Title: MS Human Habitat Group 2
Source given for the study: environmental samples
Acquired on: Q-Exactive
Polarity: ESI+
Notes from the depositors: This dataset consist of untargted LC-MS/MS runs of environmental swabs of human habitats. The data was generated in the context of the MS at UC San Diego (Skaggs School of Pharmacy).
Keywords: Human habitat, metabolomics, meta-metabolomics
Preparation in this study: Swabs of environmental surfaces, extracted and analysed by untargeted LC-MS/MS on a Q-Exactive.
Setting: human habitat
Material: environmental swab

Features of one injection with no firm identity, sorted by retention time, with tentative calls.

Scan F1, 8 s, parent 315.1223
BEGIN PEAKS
peak_mz = 105.0340; i = 16; ann = C7H5O+
peak_mz = 149.0597; i = 100; ann = C9H9O2+
peak_mz = 150.0543; i = 2
peak_mz = 150.0633; i = 12
peak_mz = 223.1442; i = 2
END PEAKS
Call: Likely Diethylene glycol dibenzoate, O=C(OCCOCCOC(=O)c1ccccc1)c1ccccc1 or a close isomer (C18H18O5, [M+H]+). Confidence 0.89.
Structure candidates for C18H18O5 [M+H]+, most likely first: 0.42 Diethylene glycol dibenzoate, O=C(OCCOCCOC(=O)c1ccccc1)c1ccccc1; 0.58 not listed

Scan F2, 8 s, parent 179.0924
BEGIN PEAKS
peak_mz = 93.0712; i = 6
peak_mz = 95.0496; i = 9; ann = C6H7O+
peak_mz = 95.0608; i = 20; ann = C5H7N2+
peak_mz = 99.0455; i = 5
peak_mz = 105.0339; i = 33
peak_mz = 107.0871; i = 6
peak_mz = 119.0497; i = 7
peak_mz = 121.0663; i = 5
peak_mz = 123.0455; i = 5
peak_mz = 125.0613; i = 5
peak_mz = 135.0805; i = 9
peak_mz = 137.0604; i = 5
peak_mz = 137.0821; i = 100; ann = C6H9N4+
peak_mz = 138.0858; i = 8
peak_mz = 147.0457; i = 11
peak_mz = 161.0614; i = 5
peak_mz = 163.0774; i = 7
peak_mz = 179.0947; i = 12; ann = precursor
END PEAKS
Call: Tentative composition C8H11N4O+. A better scan would help confirm this. Confidence 0.76.

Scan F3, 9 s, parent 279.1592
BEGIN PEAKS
peak_mz = 91.0585; i = 3
peak_mz = 99.0454; i = 2
peak_mz = 109.0660; i = 2
peak_mz = 131.0870; i = 1
peak_mz = 149.0233; i = 100; ann = C8H5O3+
peak_mz = 149.8664; i = 1
peak_mz = 150.0285; i = 8
peak_mz = 167.0364; i = 3
peak_mz = 188.0142; i = 2
peak_mz = 204.8271; i = 1
peak_mz = 264.8973; i = 2
peak_mz = 267.0036; i = 8
END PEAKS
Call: Tentatively Dibutyl phthalate, CCCCOC(=O)c1ccccc1C(=O)OCCCC or a related isomer (C16H22O4, [M+H]+). Likely class: Benzene and substituted derivatives. A better scan would help confirm this. Confidence 0.57.
Structure candidates for C16H22O4 [M+H]+, most likely first: 0.57 Dibutyl phthalate, CCCCOC(=O)c1ccccc1C(=O)OCCCC; 0.10 Diisobutyl phthalate, CC(C)COC(=O)c1ccccc1C(=O)OCC(C)C; 0.33 not listed

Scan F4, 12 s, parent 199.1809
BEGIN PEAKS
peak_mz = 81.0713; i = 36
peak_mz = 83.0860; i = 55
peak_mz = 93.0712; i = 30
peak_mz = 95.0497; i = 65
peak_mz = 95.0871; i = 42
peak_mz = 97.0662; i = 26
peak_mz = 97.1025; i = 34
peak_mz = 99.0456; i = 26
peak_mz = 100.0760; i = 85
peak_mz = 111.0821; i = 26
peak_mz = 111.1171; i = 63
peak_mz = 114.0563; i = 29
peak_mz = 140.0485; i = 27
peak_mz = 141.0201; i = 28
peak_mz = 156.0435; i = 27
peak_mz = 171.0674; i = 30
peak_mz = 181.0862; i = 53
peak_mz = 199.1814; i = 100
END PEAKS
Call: Tentative composition C11H23N2O+. Another ion of the same compound would help confirm this.

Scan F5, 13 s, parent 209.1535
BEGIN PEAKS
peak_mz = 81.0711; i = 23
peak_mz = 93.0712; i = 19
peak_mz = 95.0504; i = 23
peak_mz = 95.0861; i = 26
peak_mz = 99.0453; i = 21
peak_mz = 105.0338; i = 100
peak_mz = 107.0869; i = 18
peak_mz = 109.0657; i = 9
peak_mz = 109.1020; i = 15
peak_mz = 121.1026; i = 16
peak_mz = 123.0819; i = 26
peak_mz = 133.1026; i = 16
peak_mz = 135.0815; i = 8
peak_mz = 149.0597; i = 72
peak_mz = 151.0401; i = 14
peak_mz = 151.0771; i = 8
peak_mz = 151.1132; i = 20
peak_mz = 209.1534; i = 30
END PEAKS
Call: The ion is C13H21O2+. A better scan would help confirm this.

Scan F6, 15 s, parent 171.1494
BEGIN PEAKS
peak_mz = 79.0555; i = 5
peak_mz = 81.0712; i = 7
peak_mz = 83.0503; i = 5
peak_mz = 83.0861; i = 22; ann = C6H11+
peak_mz = 85.0297; i = 5
peak_mz = 89.0715; i = 74; ann = C3H9N2O+
peak_mz = 93.0712; i = 6
peak_mz = 95.0504; i = 5
peak_mz = 95.0868; i = 7
peak_mz = 97.0661; i = 6
peak_mz = 97.1016; i = 9; ann = C7H13+
peak_mz = 99.0818; i = 5
peak_mz = 107.0859; i = 10; ann = C8H11+
peak_mz = 111.0444; i = 9
peak_mz = 111.0820; i = 5
peak_mz = 113.0247; i = 7
peak_mz = 125.0977; i = 5
peak_mz = 171.1492; i = 100; ann = precursor
END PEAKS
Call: C9H19N2O+; most likely C9H18N2O as [M+H]+. No structure assigned. Confidence 0.87.
Structure candidates for C9H18N2O [M+H]+, most likely first: 0.24 3-Cyclohexyl-1,1-dimethylurea, CN(C)C(=O)NC1CCCCC1; 0.05 1-Cyclohexyl-3-ethylurea, CCNC(=O)NC1CCCCC1; 0.71 not listed

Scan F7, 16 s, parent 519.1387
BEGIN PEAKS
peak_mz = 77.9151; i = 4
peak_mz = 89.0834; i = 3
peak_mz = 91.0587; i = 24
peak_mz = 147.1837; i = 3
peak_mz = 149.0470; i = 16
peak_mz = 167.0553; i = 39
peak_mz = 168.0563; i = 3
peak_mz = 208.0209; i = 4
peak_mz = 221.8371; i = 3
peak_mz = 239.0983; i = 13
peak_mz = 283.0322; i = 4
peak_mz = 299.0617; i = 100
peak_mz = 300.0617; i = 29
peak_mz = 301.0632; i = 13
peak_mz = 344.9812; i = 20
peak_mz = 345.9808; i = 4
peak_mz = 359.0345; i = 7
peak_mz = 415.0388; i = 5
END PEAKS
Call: Likely siloxane background ion. Confidence 0.95.

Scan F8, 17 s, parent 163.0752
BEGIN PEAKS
peak_mz = 93.0711; i = 4
peak_mz = 95.0498; i = 8; ann = C6H7O+
peak_mz = 95.0868; i = 5
peak_mz = 105.0338; i = 100; ann = C7H5O+
peak_mz = 105.0713; i = 6
peak_mz = 106.0385; i = 6
peak_mz = 107.0860; i = 7; ann = C8H11+
peak_mz = 117.0714; i = 2
peak_mz = 119.0871; i = 5
peak_mz = 121.0662; i = 7
peak_mz = 121.1023; i = 2
peak_mz = 123.0820; i = 4
peak_mz = 133.0296; i = 2
peak_mz = 135.0822; i = 5
peak_mz = 137.0971; i = 2
peak_mz = 145.0661; i = 4
peak_mz = 147.0817; i = 2
peak_mz = 163.0753; i = 30; ann = precursor
END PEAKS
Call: The ion is C10H11O2+. A better scan would help confirm this. Confidence 0.97.
Structure candidates for C10H10O2 [M+H]+, most likely first: 0.24 Benzoylacetone, CC(=O)CC(=O)c1ccccc1; 0.06 Allyl benzoate, C=CCOC(=O)c1ccccc1; 0.70 not listed

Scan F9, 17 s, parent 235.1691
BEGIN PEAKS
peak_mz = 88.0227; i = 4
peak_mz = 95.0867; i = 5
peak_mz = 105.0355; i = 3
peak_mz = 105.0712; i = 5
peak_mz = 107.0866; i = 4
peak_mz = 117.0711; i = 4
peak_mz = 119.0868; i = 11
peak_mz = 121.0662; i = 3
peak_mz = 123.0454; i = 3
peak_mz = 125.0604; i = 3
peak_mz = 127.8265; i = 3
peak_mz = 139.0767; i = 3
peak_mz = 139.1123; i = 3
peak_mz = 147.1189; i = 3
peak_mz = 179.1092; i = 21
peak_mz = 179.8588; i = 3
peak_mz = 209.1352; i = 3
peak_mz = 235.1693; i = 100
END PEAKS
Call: The ion is C15H23O2+.

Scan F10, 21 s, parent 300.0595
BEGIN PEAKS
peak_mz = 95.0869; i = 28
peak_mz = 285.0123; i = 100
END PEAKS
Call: Likely siloxane background ion. Confidence 0.95.

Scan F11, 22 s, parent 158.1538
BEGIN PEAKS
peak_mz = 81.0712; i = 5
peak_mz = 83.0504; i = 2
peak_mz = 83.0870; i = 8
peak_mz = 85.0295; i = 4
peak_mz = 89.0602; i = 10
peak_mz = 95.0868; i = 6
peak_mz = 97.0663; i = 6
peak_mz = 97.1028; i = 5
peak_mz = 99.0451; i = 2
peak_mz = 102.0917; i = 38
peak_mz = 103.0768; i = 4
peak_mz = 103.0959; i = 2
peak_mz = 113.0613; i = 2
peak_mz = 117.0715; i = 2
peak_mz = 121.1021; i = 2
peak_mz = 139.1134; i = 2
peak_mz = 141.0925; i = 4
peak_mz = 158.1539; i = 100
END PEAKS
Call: C9H20NO+; most likely C9H19NO as [M+H]+. No structure assigned.

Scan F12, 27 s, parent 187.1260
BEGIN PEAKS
peak_mz = 81.0709; i = 6; ann = C6H9+
peak_mz = 83.0822; i = 4
peak_mz = 83.0860; i = 21; ann = C6H11+ from *C1CCCCC1
peak_mz = 88.0221; i = 100; ann = C3H6NS+
peak_mz = 95.0866; i = 6; ann = C7H11+
peak_mz = 99.0454; i = 4
peak_mz = 99.0817; i = 4
peak_mz = 101.0609; i = 6
peak_mz = 109.1024; i = 5
peak_mz = 111.0450; i = 4
peak_mz = 113.0246; i = 5
peak_mz = 119.0862; i = 4
peak_mz = 123.0816; i = 5
peak_mz = 127.0403; i = 6
peak_mz = 129.0560; i = 5
peak_mz = 145.1023; i = 4
peak_mz = 167.0568; i = 6
peak_mz = 187.1265; i = 51; ann = precursor
END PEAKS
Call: [M+H]+ of C9H18N2S, probably 3-cyclohexyl-1,1-dimethylthiourea, CN(C)C(=S)NC1CCCCC1. A better scan would help confirm this. Confidence 0.71.
Structure candidates for C9H18N2S [M+H]+, most likely first: 0.71 3-cyclohexyl-1,1-dimethylthiourea, CN(C)C(=S)NC1CCCCC1; 0.29 not listed

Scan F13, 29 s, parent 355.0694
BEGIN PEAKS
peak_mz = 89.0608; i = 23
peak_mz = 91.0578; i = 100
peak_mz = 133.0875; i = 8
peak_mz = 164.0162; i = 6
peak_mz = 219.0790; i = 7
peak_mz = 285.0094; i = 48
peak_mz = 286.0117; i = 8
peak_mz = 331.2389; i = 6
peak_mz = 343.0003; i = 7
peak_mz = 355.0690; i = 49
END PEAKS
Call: Likely siloxane background ion. A better scan would help confirm this. Confidence 0.93.

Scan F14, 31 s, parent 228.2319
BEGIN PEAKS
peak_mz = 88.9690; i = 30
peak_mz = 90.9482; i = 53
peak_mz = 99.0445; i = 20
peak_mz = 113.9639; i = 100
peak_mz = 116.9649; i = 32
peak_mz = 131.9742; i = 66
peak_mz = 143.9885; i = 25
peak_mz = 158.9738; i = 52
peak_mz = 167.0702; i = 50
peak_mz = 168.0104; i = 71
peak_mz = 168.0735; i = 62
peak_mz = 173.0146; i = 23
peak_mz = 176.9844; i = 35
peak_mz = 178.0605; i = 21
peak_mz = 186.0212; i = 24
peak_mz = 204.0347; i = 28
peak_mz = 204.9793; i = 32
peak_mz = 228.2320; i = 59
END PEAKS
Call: Tentative composition C14H30NO+. A better scan would help confirm this. Some main peaks are unassigned, so the spectrum may be mixed.

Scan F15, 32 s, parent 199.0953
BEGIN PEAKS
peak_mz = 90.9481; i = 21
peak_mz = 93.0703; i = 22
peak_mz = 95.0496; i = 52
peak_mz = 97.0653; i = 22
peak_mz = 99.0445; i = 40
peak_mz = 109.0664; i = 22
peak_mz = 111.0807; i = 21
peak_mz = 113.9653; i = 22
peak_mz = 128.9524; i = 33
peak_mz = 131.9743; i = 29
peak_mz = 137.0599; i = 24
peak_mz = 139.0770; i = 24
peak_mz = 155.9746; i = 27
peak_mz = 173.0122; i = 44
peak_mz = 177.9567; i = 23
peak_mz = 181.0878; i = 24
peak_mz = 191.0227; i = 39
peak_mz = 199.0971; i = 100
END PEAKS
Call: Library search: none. No confident formula. By mass alone: 111.0807 C7H11O+, 99.0445 C5H7O2+, 97.0653 C6H9O+, 95.0496 C6H7O+, 93.0703 C7H9+.

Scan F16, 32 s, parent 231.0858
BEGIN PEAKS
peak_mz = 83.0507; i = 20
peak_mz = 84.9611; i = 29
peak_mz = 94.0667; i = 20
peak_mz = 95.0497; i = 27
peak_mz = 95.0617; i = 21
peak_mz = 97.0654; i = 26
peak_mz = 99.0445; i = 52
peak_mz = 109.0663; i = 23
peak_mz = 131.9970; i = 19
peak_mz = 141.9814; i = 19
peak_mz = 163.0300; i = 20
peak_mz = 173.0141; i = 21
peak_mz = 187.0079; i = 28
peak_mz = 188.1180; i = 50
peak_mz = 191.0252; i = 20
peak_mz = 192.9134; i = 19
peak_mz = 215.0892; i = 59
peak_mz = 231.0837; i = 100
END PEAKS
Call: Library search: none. No confident formula. Neutral losses: C5H8O4 to 99.0445. By mass alone: 99.0445 C5H7O2+, 97.0654 C6H9O+, 95.0497 C6H7O+.

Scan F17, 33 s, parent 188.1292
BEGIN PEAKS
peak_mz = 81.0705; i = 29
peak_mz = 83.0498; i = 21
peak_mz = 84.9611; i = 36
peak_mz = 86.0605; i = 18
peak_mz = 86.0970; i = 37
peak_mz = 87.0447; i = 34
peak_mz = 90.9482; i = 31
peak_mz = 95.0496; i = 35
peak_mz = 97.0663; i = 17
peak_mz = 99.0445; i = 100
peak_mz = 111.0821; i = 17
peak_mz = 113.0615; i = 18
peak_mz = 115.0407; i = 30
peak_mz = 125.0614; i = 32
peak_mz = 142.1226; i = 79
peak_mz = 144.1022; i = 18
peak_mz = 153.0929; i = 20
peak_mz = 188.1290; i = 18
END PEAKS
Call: C9H18NO3+; most likely C9H17NO3 as [M+H]+. No structure assigned.

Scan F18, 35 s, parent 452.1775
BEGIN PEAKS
peak_mz = 85.0290; i = 43; ann = C4H5O2+
peak_mz = 87.0447; i = 22; ann = C4H7O2+
peak_mz = 97.0289; i = 49; ann = C5H5O2+
peak_mz = 109.0287; i = 35; ann = C6H5O2+
peak_mz = 115.0392; i = 41; ann = C5H7O3+
peak_mz = 123.0441; i = 27; ann = C7H7O2+
peak_mz = 127.0406; i = 17
peak_mz = 133.0495; i = 44; ann = C5H9O4+
peak_mz = 139.0389; i = 64; ann = C7H7O3+
peak_mz = 141.0546; i = 86; ann = C7H9O3+
peak_mz = 145.0515; i = 19
peak_mz = 165.0544; i = 30; ann = C9H9O3+
peak_mz = 177.0563; i = 12
peak_mz = 207.0678; i = 14; ann = C14H9NO+•
peak_mz = 237.0790; i = 15; ann = C15H11NO2+•
peak_mz = 271.1186; i = 100; ann = C13H19O6+
peak_mz = 272.1221; i = 38
peak_mz = 291.0861; i = 19; ann = C15H15O6+
END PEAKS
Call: Tentatively COc1cc(OC2OC(COC3OCC(O)(CO)C3O)C(O)C(O)C2O)ccc1O or a related isomer (C18H26O12, [M+NH4]+). Confidence 0.51.

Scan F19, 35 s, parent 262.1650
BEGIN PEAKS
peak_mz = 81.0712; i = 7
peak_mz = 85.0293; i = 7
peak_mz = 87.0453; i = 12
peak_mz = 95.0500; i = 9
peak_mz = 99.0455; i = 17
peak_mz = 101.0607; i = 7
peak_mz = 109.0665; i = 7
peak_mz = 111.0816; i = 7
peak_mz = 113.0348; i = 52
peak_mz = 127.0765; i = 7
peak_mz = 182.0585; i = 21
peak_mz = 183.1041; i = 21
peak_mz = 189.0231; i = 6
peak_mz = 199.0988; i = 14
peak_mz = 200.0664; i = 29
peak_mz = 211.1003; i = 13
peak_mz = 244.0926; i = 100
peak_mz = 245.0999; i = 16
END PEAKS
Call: Tentative composition C12H24NO5+. A better scan would help confirm this. Some main peaks are unassigned, so the spectrum may be mixed.

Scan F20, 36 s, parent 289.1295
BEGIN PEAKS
peak_mz = 84.0821; i = 7
peak_mz = 86.0978; i = 12
peak_mz = 95.0506; i = 9
peak_mz = 123.0441; i = 19; ann = C7H7O2+
peak_mz = 127.0394; i = 13; ann = C6H7O3+
peak_mz = 135.0442; i = 17; ann = C8H7O2+
peak_mz = 139.0389; i = 33; ann = C7H7O3+
peak_mz = 151.0409; i = 8
peak_mz = 163.0404; i = 4
peak_mz = 173.1312; i = 9
peak_mz = 176.1207; i = 13; ann = C12H16O+•
peak_mz = 212.0710; i = 12; ann = C13H10NO2+
peak_mz = 214.1079; i = 7
peak_mz = 230.0807; i = 62; ann = C13H12NO3+
peak_mz = 231.0886; i = 9; ann = C11H11N4O2+
peak_mz = 257.1105; i = 27
peak_mz = 271.1233; i = 11
peak_mz = 289.1292; i = 100; ann = precursor
END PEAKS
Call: Tentative composition C14H17N4O3+. A better scan would help confirm this. Confidence 0.86.

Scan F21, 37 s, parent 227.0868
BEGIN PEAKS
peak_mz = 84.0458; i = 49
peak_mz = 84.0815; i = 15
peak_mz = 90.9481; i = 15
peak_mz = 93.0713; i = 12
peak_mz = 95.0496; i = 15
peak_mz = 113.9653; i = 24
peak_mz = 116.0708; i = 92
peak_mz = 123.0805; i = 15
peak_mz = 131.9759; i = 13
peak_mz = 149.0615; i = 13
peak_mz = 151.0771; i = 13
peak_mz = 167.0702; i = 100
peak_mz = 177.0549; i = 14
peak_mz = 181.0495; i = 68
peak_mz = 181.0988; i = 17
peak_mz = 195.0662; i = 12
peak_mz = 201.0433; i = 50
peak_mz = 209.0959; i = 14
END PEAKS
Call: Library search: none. No confident formula. By mass alone: 116.0708 C5H10NO2+, 95.0496 C6H7O+.

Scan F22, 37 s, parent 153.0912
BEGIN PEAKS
peak_mz = 79.0548; i = 8; ann = C6H7+
peak_mz = 81.0704; i = 9; ann = C6H9+
peak_mz = 90.9481; i = 12
peak_mz = 93.0703; i = 10; ann = C7H9+
peak_mz = 95.0496; i = 100; ann = C6H7O+
peak_mz = 95.0859; i = 9; ann = C7H11+
peak_mz = 97.0652; i = 19; ann = C6H9O+
peak_mz = 99.0445; i = 12; ann = C5H7O2+
peak_mz = 107.0494; i = 9; ann = C7H7O+
peak_mz = 109.0650; i = 19; ann = C7H9O+
peak_mz = 111.0444; i = 21; ann = C6H7O2+
peak_mz = 111.0807; i = 20; ann = C7H11O+
peak_mz = 113.9639; i = 56
peak_mz = 125.0598; i = 14; ann = C7H9O2+
peak_mz = 130.9819; i = 20
peak_mz = 131.9742; i = 25
peak_mz = 137.0232; i = 8
peak_mz = 153.0908; i = 10; ann = precursor
END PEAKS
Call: C9H13O2+; most likely C9H12O2 as [M+H]+. No structure assigned. Confidence 0.70.

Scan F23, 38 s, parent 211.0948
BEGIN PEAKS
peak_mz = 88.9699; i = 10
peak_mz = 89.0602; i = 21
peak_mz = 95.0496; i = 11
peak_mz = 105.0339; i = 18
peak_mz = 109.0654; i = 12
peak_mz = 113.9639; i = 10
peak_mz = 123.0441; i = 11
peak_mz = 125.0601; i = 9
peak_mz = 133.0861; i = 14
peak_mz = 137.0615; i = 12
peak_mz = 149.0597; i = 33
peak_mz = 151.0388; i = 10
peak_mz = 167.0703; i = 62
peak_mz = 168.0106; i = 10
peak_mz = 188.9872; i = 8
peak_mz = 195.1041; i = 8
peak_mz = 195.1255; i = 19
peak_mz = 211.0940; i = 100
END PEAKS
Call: Tentative composition C9H16NaO4+. This spectrum alone may not be enough to confirm it.

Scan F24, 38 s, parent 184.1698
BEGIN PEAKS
peak_mz = 84.0813; i = 3
peak_mz = 93.0703; i = 2
peak_mz = 95.0495; i = 3
peak_mz = 102.0917; i = 100; ann = C5H12NO+
peak_mz = 103.0950; i = 6
peak_mz = 109.0651; i = 2
peak_mz = 111.0807; i = 2
peak_mz = 113.9639; i = 3
peak_mz = 114.9565; i = 2
peak_mz = 116.9723; i = 3
peak_mz = 117.9800; i = 5
peak_mz = 121.0649; i = 3
peak_mz = 125.0598; i = 3
peak_mz = 139.0754; i = 2
peak_mz = 141.0547; i = 4
peak_mz = 153.0545; i = 2
peak_mz = 167.0703; i = 2
peak_mz = 184.1695; i = 18; ann = precursor
END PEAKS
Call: C11H22NO+; most likely C11H21NO as [M+H]+. No structure assigned. Confidence 0.75.

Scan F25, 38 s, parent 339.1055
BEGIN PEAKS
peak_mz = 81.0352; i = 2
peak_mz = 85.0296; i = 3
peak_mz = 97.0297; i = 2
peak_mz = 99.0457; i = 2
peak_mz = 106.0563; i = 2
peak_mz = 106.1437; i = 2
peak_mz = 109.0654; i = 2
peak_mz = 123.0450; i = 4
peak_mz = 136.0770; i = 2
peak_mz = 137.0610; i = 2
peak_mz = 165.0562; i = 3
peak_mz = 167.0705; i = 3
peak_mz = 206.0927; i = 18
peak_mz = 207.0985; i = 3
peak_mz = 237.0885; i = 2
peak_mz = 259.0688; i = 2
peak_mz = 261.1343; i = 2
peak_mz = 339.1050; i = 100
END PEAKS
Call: Tentative composition C14H20NaO8+. A better scan would help confirm this.
